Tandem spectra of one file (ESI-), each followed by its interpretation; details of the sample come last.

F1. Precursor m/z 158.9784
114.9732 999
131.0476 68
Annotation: Likely inorganic or metal-containing ion. A better scan would help confirm this. Confidence 0.78. Observed at 5.0 min. CE 35.

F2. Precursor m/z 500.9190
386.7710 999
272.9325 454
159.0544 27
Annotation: Likely inorganic or metal-containing ion. A better scan would help confirm this. Confidence 0.78. Observed at 5.0 min. CE 35.

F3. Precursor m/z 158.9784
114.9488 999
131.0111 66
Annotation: Likely inorganic or metal-containing ion. A better scan would help confirm this. Confidence 0.78. Observed at 5.0 min. CE 35.

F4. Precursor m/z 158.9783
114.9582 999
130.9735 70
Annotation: Likely inorganic or metal-containing ion. A better scan would help confirm this. Confidence 0.78. Observed at 5.1 min. CE 35.

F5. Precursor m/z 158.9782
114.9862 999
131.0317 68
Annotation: Likely inorganic or metal-containing ion. A better scan would help confirm this. Confidence 0.78. Observed at 5.1 min. CE 35.

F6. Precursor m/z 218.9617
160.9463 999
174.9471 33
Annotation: Ion formula probably C8H5Cl2O3-. A better scan would help confirm this. Some main peaks are unassigned, so the spectrum may be mixed. Observed at 5.1 min. CE 35.

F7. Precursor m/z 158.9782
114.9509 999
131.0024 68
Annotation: Likely inorganic or metal-containing ion. A better scan would help confirm this. Confidence 0.78. Observed at 5.1 min. CE 35.

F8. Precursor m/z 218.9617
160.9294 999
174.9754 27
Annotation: Ion formula probably C8H5Cl2O3-. Some main peaks are unassigned, so the spectrum may be mixed. Observed at 5.1 min. CE 35.

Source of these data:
Listed for the study as a whole: Jatropha curcas, blank sample
Instrument: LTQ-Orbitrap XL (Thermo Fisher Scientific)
This injection: organism: Jatropha curcas; tissue: fruit; isolate: KDRI2022_SE15_JC0002; dev stage: stage 2
Dataset: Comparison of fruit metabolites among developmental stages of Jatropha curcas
